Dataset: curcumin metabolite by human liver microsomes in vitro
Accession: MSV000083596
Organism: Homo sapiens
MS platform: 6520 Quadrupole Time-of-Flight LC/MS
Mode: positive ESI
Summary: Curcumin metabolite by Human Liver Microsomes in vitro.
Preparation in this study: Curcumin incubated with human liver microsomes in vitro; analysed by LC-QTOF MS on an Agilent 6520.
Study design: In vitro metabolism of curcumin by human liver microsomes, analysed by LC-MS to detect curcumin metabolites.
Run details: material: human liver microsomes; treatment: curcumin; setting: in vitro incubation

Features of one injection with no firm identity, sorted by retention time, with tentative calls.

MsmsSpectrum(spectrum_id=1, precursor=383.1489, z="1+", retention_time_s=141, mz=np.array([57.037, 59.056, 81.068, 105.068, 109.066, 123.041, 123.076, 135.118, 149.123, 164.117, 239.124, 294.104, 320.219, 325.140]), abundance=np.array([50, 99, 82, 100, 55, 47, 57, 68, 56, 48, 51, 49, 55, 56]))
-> Ion formula probably C22H23O6+. A better scan would help confirm this. Much of the strong signal is not assigned to this ion.

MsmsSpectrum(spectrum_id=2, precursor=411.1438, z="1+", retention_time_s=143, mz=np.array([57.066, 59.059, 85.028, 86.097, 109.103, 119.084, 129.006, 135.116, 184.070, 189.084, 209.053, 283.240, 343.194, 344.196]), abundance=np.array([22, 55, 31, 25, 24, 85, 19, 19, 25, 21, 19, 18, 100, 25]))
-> By mass alone: 135.116 C10H15+, 86.097 C5H12N+, 85.028 C4H5O2+. Often a marker: 86.097 (leucine or isoleucine immonium); isomers are possible.

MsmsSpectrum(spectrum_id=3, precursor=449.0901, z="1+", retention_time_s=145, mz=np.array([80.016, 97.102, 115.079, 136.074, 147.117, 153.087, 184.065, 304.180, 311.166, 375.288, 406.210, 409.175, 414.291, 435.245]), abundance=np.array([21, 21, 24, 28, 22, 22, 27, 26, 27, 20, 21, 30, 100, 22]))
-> By mass alone: 147.117 C11H15+, 97.102 C7H13+.

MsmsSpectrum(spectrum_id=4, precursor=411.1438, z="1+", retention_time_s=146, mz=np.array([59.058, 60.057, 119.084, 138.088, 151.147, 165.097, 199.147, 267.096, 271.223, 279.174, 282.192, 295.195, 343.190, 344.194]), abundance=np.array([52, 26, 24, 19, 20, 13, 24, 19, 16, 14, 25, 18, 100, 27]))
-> Ion formula probably C23H23O7+. Much of the strong signal is not assigned to this ion.

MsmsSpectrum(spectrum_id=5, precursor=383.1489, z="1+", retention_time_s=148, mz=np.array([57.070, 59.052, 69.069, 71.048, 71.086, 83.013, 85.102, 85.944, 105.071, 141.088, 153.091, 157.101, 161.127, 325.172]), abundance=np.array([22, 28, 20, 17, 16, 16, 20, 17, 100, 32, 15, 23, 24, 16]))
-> By mass alone: 157.101 C12H13+, 153.091 C9H13O2+, 105.071 C8H9+, 85.102 C6H13+, 83.013 C4H3O2+, 71.086 C5H11+, 69.069 C5H9+, 57.070 C4H9+.

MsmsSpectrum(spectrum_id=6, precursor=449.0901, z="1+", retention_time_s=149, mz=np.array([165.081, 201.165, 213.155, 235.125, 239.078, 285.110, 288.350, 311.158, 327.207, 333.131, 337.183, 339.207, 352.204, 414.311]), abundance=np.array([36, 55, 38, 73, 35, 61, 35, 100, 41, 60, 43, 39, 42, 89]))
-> No annotation.

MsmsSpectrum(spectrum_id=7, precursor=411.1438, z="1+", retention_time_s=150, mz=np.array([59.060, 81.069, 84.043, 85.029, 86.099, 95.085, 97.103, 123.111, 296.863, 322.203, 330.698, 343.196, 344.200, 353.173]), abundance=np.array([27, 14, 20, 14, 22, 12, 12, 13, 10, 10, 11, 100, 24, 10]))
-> By mass alone: 95.085 C7H11+, 85.029 C4H5O2+, 59.060 C2H7N2+.

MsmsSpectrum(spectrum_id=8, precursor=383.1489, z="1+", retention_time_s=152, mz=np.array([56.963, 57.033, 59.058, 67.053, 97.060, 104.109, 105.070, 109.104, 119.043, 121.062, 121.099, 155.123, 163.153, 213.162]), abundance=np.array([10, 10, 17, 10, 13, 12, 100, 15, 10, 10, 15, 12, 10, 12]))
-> Ion formula probably C22H23O6+.
Peak assignments: 105.070 C8H9+; 57.033 C3H5O+

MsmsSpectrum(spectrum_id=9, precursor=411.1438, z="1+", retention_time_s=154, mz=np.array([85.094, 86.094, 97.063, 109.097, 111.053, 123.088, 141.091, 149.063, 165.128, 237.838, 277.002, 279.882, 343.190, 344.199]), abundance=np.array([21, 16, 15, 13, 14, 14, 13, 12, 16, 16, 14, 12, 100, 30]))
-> By mass alone: 165.128 C11H17O+.

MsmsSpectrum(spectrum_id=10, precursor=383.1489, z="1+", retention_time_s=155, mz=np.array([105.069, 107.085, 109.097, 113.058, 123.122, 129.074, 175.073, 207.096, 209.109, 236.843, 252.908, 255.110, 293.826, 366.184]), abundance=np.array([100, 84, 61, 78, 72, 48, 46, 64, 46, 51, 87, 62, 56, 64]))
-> Ion formula probably C22H23O6+. A better scan would help confirm this. Much of the strong signal is not assigned to this ion.

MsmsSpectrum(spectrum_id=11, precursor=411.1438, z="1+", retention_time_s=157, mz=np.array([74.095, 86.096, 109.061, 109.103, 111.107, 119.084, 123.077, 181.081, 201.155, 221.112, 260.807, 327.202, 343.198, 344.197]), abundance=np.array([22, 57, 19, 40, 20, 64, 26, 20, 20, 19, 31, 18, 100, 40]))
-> By mass alone: 86.096 C5H12N+. Often a marker: 86.096 (leucine or isoleucine immonium); isomers are possible.

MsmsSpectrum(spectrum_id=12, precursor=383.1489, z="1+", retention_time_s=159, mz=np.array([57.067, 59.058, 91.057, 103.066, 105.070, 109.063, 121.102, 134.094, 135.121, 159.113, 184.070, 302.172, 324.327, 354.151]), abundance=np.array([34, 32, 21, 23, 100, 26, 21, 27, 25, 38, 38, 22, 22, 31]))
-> By mass alone: 105.070 C8H9+.

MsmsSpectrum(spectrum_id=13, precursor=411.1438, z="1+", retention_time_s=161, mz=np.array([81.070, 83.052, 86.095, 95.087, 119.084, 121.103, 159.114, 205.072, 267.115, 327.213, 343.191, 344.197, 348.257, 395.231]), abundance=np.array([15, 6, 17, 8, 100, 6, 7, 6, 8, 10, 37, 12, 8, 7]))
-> By mass alone: 86.095 C5H12N+, 81.070 C6H9+. Often a marker: 86.095 (leucine or isoleucine immonium); isomers are possible.

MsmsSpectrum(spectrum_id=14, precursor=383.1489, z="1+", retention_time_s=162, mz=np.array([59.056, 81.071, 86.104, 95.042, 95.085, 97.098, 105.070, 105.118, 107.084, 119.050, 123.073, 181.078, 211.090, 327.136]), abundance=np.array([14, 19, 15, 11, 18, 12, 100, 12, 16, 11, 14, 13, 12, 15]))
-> Ion formula probably C22H23O6+.

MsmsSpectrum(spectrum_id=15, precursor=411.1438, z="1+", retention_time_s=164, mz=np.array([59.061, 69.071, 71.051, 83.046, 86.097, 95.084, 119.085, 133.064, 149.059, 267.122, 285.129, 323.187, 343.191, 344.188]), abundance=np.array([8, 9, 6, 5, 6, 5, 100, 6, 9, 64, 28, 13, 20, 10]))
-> By mass alone: 119.085 C9H11+, 86.097 C5H12N+, 69.071 C5H9+, 59.061 C2H7N2+.

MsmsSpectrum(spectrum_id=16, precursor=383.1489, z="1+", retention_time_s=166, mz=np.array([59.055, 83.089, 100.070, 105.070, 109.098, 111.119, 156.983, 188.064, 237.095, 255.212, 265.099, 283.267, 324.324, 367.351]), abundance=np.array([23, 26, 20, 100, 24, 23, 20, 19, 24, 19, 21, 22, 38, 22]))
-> Ion formula probably C22H23O6+. A better scan would help confirm this. Much of the strong signal is not assigned to this ion.

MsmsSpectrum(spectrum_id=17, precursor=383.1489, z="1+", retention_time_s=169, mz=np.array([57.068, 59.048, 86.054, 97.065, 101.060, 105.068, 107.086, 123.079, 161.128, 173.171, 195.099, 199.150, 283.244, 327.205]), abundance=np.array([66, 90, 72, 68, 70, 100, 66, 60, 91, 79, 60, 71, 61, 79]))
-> Ion formula probably C22H23O6+. A better scan would help confirm this. Much of the strong signal is not assigned to this ion.

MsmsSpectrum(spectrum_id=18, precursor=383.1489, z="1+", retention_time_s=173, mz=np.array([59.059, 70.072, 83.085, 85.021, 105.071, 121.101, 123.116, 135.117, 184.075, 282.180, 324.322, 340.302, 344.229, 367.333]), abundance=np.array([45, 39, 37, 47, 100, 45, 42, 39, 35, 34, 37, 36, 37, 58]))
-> By mass alone: 135.117 C10H15+, 123.116 C9H15+, 121.101 C9H13+, 83.085 C6H11+, 59.059 C2H7N2+.

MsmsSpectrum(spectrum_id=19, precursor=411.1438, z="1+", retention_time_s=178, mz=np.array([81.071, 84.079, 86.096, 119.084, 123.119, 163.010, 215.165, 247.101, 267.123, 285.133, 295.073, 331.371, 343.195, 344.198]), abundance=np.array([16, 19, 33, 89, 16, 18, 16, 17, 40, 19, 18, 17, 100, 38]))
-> By mass alone: 119.084 C9H11+, 86.096 C5H12N+. Often a marker: 86.096 (leucine or isoleucine immonium); isomers are possible.

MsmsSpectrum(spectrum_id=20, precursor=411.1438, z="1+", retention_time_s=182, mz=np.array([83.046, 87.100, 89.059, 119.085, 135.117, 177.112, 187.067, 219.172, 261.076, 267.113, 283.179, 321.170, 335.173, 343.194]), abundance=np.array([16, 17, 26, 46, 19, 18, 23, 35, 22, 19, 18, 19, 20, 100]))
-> By mass alone: 119.085 C9H11+, 89.059 C4H9O2+. Often a marker: 89.059 (polyethylene glycol unit); isomers are possible.

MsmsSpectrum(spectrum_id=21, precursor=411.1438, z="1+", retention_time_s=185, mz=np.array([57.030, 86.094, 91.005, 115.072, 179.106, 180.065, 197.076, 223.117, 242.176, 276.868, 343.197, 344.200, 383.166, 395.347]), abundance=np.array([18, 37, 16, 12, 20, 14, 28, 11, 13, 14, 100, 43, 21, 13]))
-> Unassigned.

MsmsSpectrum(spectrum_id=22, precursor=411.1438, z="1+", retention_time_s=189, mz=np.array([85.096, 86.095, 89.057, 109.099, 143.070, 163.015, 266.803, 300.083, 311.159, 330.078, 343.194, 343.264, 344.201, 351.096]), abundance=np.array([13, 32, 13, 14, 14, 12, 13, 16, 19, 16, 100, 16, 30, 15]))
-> Unknown.

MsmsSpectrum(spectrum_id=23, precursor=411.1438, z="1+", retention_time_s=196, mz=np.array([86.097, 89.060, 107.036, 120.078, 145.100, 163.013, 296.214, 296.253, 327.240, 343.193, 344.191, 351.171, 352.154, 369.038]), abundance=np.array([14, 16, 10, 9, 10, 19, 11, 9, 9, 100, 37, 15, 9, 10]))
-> By mass alone: 145.100 C11H13+, 89.060 C4H9O2+. Often a marker: 89.060 (polyethylene glycol unit); isomers are possible.

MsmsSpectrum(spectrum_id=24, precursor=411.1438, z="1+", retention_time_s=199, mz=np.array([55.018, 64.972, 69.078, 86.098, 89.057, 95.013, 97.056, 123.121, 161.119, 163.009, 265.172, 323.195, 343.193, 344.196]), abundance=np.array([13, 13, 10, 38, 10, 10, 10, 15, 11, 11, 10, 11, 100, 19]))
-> By mass alone: 95.013 C5H3O2+, 55.018 C3H3O+.

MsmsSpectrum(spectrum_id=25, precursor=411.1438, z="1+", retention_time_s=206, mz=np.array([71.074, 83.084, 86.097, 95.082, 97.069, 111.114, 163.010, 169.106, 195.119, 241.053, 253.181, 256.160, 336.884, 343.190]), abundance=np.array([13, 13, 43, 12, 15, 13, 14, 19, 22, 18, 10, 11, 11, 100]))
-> No confident match or formula.

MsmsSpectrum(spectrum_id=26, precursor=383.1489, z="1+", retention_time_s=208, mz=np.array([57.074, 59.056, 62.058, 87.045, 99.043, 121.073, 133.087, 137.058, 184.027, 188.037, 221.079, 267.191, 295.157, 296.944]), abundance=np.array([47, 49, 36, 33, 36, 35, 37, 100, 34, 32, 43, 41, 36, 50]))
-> By mass alone: 87.045 C4H7O2+.

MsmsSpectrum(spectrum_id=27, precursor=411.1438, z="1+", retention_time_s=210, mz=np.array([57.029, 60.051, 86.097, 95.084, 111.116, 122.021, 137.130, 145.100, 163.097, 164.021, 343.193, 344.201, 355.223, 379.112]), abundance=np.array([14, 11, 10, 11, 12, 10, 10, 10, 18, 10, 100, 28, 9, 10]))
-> By mass alone: 145.100 C11H13+, 111.116 C8H15+, 95.084 C7H11+, 86.097 C5H12N+.

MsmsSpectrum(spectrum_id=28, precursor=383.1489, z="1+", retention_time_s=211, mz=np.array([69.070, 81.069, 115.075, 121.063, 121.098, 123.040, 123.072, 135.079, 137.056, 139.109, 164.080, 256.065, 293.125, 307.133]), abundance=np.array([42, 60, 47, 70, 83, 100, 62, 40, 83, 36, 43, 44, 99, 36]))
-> By mass alone: 115.075 C6H11O2+, 81.069 C6H9+, 69.070 C5H9+.

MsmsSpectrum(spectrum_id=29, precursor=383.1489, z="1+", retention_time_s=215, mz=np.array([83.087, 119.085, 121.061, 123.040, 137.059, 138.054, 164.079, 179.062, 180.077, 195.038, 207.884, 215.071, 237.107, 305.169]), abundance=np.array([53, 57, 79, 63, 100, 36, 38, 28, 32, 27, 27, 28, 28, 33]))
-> By mass alone: 119.085 C9H11+.
